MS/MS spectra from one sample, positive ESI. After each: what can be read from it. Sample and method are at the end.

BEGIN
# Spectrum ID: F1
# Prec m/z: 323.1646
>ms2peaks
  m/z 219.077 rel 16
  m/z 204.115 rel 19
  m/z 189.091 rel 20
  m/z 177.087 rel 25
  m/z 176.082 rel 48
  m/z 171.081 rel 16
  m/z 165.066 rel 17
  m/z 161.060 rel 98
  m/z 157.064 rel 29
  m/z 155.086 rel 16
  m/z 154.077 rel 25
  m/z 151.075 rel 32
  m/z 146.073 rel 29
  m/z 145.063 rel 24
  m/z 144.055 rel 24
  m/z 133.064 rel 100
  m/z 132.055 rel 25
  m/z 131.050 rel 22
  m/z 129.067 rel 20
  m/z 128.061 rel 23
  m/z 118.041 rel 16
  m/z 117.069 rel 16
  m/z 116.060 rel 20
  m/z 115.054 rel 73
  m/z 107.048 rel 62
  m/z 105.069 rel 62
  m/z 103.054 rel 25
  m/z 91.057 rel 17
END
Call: Tentative composition C21H23O3+. A better scan would help confirm this. tR 312 s.
Peak assignments: 204.115 C13H16O2+•; 189.091 C12H13O2+; 171.081 C12H11O+; 161.060 C10H9O2+; 157.064 C11H9O+; 155.086 C12H11+; 154.077 C12H10+•; 151.075 C9H11O2+; 146.073 C10H10O+•; 133.064 C9H9O+; 131.050 C9H7O+; 128.061 C10H8+•; 118.041 C8H6O+•; 117.069 C9H9+; 115.054 C9H7+; 107.048 C7H7O+; 105.069 C8H9+; 103.054 C8H7+

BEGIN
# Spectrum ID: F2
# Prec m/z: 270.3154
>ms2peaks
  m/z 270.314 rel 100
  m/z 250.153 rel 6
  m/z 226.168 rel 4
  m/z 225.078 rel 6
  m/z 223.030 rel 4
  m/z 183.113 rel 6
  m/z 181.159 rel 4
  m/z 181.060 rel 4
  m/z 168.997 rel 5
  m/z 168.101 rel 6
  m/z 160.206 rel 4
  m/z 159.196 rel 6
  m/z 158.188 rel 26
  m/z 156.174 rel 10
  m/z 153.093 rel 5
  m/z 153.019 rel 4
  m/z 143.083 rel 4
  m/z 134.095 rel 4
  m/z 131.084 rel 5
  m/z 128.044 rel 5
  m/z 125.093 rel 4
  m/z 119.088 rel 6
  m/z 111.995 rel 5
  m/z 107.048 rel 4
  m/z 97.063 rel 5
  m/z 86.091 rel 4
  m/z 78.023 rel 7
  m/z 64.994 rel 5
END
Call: Tentative composition C18H40N+. tR 313 s.

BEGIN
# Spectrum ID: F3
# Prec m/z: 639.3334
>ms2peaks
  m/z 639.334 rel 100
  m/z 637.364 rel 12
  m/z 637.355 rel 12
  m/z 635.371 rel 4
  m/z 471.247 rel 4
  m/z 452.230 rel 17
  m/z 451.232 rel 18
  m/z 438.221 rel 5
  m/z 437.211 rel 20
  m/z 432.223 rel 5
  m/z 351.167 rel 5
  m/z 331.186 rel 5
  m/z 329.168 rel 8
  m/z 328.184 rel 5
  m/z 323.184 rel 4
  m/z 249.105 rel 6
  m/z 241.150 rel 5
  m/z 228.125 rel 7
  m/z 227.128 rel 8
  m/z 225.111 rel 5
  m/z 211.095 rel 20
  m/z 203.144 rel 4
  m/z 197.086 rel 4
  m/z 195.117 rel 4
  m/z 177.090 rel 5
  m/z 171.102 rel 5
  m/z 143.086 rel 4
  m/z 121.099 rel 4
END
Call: Tentative composition C31H52NaO12+. This ion alone may not settle the call. tR 315 s.

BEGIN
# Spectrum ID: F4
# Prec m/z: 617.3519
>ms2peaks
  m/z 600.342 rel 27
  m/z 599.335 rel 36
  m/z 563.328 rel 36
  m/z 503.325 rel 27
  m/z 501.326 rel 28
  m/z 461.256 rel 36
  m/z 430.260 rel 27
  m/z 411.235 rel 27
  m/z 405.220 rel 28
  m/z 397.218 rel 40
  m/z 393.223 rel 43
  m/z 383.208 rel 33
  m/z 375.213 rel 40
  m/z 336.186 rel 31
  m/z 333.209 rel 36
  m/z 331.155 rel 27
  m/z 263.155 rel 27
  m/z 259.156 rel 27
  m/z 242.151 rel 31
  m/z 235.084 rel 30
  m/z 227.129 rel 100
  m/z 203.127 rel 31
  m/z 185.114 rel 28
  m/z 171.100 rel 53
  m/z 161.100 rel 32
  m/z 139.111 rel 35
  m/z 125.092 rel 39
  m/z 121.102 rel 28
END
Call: Tentative composition C31H53O12+. A better scan would help confirm this. tR 316 s.

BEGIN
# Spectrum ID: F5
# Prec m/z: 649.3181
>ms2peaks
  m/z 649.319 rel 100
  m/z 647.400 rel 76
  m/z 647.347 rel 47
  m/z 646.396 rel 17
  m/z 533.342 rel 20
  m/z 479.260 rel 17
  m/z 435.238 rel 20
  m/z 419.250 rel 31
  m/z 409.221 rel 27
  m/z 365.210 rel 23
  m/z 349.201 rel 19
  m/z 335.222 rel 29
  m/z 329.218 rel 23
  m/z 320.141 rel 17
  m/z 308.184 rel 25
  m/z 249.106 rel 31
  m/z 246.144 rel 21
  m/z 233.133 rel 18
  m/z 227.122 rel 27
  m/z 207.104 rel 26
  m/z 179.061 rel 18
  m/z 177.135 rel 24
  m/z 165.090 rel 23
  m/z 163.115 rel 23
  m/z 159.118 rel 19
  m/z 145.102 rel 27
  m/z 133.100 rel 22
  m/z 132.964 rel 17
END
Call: Low-mass fragments fit 145.102 C11H13+, 133.100 C10H13+. No formula scored well. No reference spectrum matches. tR 317 s.

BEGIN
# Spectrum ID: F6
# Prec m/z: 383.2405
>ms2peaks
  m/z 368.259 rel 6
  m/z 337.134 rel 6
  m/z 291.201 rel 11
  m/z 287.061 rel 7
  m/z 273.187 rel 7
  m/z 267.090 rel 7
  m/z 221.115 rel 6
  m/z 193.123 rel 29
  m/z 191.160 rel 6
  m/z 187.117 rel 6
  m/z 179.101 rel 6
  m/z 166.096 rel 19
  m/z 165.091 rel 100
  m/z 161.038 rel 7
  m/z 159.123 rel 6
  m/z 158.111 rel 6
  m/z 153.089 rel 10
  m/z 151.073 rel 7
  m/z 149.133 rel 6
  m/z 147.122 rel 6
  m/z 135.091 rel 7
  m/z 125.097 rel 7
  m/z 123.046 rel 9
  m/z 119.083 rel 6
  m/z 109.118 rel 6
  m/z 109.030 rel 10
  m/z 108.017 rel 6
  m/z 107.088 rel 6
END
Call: Low-mass fragments fit 159.123 C6H15N4O+, 149.133 C11H17+, 135.091 C8H11N2+. No formula scored well. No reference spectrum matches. tR 318 s.

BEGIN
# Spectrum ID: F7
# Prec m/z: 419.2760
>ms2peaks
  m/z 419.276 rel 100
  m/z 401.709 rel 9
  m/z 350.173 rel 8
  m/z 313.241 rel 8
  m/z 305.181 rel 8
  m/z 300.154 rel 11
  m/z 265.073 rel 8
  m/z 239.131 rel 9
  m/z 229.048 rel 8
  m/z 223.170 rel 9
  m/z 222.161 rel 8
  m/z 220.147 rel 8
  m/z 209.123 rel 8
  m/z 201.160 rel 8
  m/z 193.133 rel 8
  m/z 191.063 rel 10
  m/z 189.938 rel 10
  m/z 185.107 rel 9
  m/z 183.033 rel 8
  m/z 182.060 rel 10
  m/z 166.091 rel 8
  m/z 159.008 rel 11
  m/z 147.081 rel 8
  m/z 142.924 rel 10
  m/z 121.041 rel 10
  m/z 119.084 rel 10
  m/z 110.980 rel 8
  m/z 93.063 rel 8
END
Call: Tentative composition C25H39O5+. A better scan would help confirm this. tR 318 s.

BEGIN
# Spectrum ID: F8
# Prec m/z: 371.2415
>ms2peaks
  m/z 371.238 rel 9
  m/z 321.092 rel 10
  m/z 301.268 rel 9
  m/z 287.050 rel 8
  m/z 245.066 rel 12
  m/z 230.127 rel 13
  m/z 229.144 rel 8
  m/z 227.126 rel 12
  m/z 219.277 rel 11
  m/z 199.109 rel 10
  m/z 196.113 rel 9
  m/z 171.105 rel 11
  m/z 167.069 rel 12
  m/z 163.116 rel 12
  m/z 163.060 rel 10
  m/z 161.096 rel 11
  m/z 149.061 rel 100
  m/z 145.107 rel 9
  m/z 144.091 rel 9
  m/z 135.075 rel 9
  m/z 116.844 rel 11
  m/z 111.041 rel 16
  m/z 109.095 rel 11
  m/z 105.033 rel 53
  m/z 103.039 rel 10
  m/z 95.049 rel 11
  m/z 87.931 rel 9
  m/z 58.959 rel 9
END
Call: Low-mass fragments fit 103.039 C4H7O3+. No formula scored well. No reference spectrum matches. tR 320 s.

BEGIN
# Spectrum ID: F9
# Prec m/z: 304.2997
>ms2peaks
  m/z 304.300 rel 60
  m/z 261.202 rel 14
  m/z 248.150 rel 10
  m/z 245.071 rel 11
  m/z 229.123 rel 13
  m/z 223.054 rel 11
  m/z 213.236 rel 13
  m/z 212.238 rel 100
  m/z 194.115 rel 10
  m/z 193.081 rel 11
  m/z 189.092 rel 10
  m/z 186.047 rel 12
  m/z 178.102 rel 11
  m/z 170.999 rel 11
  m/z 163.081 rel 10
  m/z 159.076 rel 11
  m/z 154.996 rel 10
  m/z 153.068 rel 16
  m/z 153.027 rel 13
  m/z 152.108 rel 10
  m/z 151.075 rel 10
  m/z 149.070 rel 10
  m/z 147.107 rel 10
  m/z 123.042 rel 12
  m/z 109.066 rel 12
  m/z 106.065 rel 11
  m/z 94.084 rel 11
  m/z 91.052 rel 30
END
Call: Composition C21H38N+; not identified further. Some main peaks are unassigned, so the spectrum may be mixed. tR 325 s.

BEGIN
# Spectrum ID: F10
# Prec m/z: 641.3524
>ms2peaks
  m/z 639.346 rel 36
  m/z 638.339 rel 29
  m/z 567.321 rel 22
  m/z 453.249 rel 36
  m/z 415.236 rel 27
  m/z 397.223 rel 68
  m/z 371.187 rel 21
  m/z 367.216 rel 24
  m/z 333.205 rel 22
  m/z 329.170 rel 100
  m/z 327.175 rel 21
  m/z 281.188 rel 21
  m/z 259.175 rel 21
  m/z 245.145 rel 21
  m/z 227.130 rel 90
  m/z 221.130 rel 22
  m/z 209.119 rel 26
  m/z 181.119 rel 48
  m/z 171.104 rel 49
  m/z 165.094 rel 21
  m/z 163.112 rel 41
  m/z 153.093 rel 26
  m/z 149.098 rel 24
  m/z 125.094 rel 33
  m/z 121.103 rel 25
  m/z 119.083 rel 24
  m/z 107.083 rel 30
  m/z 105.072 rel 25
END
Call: Low-mass fragments fit 163.112 C11H15O+. No formula scored well. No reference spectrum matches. tR 325 s.

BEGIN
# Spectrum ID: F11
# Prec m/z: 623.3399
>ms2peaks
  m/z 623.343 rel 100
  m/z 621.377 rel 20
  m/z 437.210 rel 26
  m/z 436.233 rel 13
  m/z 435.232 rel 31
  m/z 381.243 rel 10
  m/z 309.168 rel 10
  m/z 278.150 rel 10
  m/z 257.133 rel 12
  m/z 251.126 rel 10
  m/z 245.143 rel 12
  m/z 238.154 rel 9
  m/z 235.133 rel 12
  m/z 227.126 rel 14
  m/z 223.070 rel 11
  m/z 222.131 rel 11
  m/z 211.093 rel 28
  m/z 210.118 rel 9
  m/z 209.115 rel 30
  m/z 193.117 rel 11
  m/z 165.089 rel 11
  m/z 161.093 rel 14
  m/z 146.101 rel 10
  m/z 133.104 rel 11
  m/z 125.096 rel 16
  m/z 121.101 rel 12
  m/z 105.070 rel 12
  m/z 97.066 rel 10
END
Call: Tentative composition C31H52NaO11+. The call may need more than this one scan. tR 326 s.
Peak assignments: 623.343 C31H52NaO11+ precursor; 257.133 C20H17+; 251.126 C12H20NaO4+; 235.133 C14H19O3+; 227.126 C10H20NaO4+; 211.093 C9H16NaO4+; 209.115 C10H18NaO3+; 165.089 C8H14NaO2+; 161.093 C9H14NaO+; 125.096 C8H13O+; 121.101 C9H13+; 105.070 C8H9+; 97.066 C6H9O+

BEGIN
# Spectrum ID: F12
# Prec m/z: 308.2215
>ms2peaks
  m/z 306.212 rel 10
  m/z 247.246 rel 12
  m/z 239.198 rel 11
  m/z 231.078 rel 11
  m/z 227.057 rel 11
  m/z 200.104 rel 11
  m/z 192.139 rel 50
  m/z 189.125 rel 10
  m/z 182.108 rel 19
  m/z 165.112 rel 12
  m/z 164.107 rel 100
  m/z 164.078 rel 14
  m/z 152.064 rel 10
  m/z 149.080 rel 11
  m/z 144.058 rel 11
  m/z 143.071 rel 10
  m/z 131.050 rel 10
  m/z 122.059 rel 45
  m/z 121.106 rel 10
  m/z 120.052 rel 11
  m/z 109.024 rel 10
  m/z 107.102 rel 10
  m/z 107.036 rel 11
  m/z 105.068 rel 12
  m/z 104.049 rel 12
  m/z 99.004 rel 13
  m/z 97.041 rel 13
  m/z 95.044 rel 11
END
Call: C18H30NO3+; most likely C18H29NO3 as [M+H]+. No structure assigned. tR 331 s.
Candidates for C18H29NO3 [M+H]+, with the chance of each: 0.10 Betaxolol, CC(C)NCC(O)COc1ccc(CCOCC2CC2)cc1; 0.03 CCCOc1ccccc1N(CCC(C)C)CC(C)C(=O)O; 0.87 none of these
Peak assignments: 192.139 C12H18NO+; 164.107 C10H14NO+; 144.058 C10H8O+•; 131.050 C9H7O+; 122.059 C7H8NO+; 107.036 C6H5NO+•; 104.049 C7H6N+

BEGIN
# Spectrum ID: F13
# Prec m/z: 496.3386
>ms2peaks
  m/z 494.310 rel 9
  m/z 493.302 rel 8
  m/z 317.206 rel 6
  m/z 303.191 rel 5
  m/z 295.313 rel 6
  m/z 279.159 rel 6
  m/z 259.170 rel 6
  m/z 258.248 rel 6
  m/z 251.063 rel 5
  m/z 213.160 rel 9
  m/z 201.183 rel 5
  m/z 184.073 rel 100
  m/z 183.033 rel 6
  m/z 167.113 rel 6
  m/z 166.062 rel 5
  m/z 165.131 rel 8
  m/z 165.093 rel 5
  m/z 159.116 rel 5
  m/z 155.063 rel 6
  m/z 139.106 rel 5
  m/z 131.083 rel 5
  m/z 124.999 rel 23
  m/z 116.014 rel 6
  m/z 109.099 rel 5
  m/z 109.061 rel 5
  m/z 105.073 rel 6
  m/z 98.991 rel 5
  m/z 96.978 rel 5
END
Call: Tentative composition C24H51NO7P+. tR 331 s.
Peak assignments: 259.170 C17H23O2+; 184.073 C5H15NO4P+; 166.062 C5H13NO3P+; 124.999 C2H6O4P+

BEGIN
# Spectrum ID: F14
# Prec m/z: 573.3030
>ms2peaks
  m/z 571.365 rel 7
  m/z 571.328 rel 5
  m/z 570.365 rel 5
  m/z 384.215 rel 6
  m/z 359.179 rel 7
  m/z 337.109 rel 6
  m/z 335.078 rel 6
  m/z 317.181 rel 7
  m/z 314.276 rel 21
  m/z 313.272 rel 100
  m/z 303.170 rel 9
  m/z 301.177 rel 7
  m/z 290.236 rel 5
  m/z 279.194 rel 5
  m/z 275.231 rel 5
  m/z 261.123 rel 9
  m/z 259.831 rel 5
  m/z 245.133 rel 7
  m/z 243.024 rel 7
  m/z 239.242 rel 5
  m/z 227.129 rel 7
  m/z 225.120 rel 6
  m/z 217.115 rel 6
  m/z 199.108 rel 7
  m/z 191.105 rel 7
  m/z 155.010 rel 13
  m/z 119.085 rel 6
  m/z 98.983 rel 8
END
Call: A weak lead: LPI 16:0, C25H49O12P, [M+H]+. tR 333 s.
Peak assignments: 313.272 C19H37O3+; 301.177 C12H30O6P+; 279.194 C17H27O3+; 261.123 C12H22O4P+; 245.133 C19H17+; 199.108 C7H20O4P+; 155.010 C3H8O5P+; 119.085 C9H11+; 98.983 H4O4P+

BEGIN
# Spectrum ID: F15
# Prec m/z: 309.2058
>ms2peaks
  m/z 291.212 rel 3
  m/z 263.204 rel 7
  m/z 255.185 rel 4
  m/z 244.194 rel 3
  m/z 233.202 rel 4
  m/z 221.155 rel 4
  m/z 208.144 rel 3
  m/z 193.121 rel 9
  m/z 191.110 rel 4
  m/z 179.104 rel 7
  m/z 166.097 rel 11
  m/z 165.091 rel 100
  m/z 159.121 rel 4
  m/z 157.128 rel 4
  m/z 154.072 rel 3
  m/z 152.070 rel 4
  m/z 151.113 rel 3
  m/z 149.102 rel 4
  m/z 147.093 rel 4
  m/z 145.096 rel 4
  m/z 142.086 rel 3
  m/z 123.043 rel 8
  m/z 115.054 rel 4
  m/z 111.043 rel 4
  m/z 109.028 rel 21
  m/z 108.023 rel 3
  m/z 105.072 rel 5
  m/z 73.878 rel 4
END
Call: C18H29O4+; most likely C18H28O4 as [M+H]+. No structure assigned. tR 338 s.
Peak assignments: 165.091 C10H13O2+; 123.043 C7H7O2+; 109.028 C6H5O2+

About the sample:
Source given for the study: Homo sapiens
Acquired on: maXis
Preparation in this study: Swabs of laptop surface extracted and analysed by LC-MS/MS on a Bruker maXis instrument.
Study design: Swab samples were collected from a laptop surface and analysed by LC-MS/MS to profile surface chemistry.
Sample: material: laptop surface swab; setting: laptop surface
Dataset: laptop v3
